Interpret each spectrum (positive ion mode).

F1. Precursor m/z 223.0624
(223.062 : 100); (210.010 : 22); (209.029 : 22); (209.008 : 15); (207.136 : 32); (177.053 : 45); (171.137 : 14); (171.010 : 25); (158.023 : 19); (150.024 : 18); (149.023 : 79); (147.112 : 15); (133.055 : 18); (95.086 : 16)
Probably not a sample metabolite as such: calcium adduct ion, CaC10H15O3+. This scan alone may not settle the call. Estimated probability 0.78. Observed at 5.1 min.

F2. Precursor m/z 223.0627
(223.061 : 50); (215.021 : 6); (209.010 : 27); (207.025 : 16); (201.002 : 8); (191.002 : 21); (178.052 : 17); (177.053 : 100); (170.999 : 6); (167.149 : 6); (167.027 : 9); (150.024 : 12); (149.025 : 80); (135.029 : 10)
Probably not a sample metabolite as such: calcium adduct ion, CaC10H15O3+. This scan alone may not settle the call. Estimated probability 0.78. Observed at 5.1 min.

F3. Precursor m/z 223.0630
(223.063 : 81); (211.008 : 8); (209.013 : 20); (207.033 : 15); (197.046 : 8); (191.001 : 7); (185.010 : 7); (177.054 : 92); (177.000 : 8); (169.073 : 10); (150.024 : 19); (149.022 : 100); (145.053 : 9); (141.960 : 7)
Probably not a sample metabolite as such: calcium adduct ion, CaC10H15O3+. Estimated probability 0.80. Observed at 5.1 min.

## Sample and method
Organism: Citrus sinensis
Acquired on: maXis 4G
This injection: material: leaf; extract: ethanol (100%)
Study: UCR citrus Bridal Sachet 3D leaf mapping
Tags: citrus, orange, HLB, greening, leaf
